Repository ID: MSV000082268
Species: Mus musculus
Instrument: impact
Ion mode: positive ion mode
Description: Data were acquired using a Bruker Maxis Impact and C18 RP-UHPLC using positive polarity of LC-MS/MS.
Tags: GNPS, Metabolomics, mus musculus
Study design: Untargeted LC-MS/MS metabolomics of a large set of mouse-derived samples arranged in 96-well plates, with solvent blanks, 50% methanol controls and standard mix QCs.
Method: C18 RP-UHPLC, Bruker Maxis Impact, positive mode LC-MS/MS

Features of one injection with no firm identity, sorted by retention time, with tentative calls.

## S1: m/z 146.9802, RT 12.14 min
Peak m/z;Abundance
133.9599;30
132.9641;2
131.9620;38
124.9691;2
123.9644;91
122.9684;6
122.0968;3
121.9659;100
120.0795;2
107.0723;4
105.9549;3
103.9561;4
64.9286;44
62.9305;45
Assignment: Likely inorganic or metal-containing ion.

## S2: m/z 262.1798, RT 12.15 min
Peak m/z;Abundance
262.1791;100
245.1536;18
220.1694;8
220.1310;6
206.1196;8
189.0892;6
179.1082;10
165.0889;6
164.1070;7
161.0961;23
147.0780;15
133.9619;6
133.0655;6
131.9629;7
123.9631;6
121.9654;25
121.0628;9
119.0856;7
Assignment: The ion is C16H24NO2+. This scan alone may not settle the call.

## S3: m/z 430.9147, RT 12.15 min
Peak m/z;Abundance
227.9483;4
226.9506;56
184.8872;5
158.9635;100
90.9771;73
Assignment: Probably not a sample metabolite as such: salt cluster ion, C6H6O12Na7+.

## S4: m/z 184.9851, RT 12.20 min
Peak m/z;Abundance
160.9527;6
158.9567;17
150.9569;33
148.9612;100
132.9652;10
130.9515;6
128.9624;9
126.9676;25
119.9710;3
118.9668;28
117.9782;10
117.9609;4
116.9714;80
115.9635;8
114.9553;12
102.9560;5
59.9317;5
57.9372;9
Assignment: Likely inorganic or metal-containing ion.

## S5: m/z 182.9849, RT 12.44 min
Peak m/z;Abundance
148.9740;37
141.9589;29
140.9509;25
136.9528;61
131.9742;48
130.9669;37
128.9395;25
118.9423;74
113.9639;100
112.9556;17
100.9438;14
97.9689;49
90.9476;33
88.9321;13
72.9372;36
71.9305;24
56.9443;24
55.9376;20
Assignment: Likely inorganic or metal-containing ion.
